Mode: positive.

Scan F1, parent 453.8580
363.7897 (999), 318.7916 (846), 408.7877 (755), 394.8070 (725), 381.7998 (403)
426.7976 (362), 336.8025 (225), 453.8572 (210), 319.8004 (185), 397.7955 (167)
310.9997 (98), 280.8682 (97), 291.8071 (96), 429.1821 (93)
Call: Likely inorganic or metal-containing ion. The spectrum may be mixed. RT = 1443 s Energy setting: 21.

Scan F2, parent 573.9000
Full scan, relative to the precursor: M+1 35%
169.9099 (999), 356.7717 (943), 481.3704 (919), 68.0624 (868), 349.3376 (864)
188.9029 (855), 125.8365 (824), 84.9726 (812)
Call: Likely inorganic or metal-containing ion. RT = 1465 s Energy setting: 21.

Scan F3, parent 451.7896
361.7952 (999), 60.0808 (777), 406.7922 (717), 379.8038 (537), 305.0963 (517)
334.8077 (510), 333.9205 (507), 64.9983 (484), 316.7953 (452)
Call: Likely inorganic or metal-containing ion. The spectrum may be mixed. RT = 1464 s Energy setting: 21.

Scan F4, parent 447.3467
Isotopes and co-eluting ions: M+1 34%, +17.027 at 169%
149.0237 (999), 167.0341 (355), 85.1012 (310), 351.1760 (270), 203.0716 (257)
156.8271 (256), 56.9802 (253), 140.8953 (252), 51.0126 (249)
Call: [M+H]+ of C28H46O4; a weak lead is CC(C)C(C)OC(=O)CC(C)C1CCC2C3C(O)CC4CC(=O)CCC4(C)C3CCC12C or something close to it. Likely class: Benzene and substituted derivatives. RT = 1395 s Energy setting: 21.
Peak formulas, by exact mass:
  m/z 167.0341 C8H7O4+
  m/z 149.0237 C8H5O3+
  m/z 85.1012 C6H13+

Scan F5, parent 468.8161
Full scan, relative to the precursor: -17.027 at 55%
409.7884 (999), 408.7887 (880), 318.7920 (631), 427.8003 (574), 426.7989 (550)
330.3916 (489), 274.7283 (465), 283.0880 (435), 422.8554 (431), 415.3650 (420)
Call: Likely inorganic or metal-containing ion. RT = 1464 s Energy setting: 21.

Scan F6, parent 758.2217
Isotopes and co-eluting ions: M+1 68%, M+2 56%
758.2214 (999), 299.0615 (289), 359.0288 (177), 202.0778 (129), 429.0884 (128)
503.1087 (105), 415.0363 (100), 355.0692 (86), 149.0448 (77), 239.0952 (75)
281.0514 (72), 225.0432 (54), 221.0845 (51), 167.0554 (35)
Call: No annotation. RT = 1470 s Energy setting: 21.

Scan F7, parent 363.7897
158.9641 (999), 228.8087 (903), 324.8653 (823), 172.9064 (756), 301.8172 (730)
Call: Likely inorganic or metal-containing ion. RT = 1414 s Energy setting: 21.

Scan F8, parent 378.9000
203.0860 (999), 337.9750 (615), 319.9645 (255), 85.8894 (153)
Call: Likely inorganic or metal-containing ion. RT = 1427 s Energy setting: 21.

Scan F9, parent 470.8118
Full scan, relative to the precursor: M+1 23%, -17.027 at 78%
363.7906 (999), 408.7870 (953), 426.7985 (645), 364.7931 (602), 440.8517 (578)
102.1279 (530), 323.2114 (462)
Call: Likely inorganic or metal-containing ion. RT = 1473 s Energy setting: 21.

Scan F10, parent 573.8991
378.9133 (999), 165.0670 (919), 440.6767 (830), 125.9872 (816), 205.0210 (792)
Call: Likely inorganic or metal-containing ion. RT = 1438 s Energy setting: 21.

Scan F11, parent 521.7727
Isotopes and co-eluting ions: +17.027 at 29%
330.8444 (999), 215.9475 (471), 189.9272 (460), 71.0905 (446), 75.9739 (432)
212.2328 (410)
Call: Likely inorganic or metal-containing ion. RT = 1471 s Energy setting: 21.

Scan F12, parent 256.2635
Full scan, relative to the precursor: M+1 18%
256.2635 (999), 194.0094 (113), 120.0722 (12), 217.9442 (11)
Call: Ion formula probably C16H34NO+. RT = 1439 s Energy setting: 21.

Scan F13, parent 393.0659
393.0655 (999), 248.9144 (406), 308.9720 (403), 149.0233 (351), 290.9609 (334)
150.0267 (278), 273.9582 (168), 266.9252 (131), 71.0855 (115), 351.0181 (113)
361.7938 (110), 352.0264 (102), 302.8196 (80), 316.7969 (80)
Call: Unknown. The spectrum may be mixed. RT = 1436 s Energy setting: 21.

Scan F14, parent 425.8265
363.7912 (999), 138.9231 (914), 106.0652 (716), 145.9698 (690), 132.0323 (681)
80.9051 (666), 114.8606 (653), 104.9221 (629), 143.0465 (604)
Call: Likely inorganic or metal-containing ion. RT = 1467 s Energy setting: 21.

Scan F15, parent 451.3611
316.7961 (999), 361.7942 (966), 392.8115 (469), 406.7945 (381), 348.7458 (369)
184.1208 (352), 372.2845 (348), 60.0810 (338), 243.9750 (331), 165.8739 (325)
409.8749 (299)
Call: Ion formula probably C27H48NO4+. What was isolated is the M+1 isotope of that ion. The spectrum may be mixed. RT = 1471 s Energy setting: 21.

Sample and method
Organism: Homo sapiens; human cytomegalovirus
Instrument: Thermo Orbitrap Exploris 240
Preparation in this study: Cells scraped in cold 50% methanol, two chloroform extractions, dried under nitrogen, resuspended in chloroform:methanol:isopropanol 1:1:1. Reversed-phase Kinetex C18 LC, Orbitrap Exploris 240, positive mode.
Time: 72 hours post infection
Strain: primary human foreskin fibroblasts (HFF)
Method: positive mode, reversed phase C18
Treatment: HCMV infection with vehicle (water)
Material: cultured primary fibroblast cells
Project: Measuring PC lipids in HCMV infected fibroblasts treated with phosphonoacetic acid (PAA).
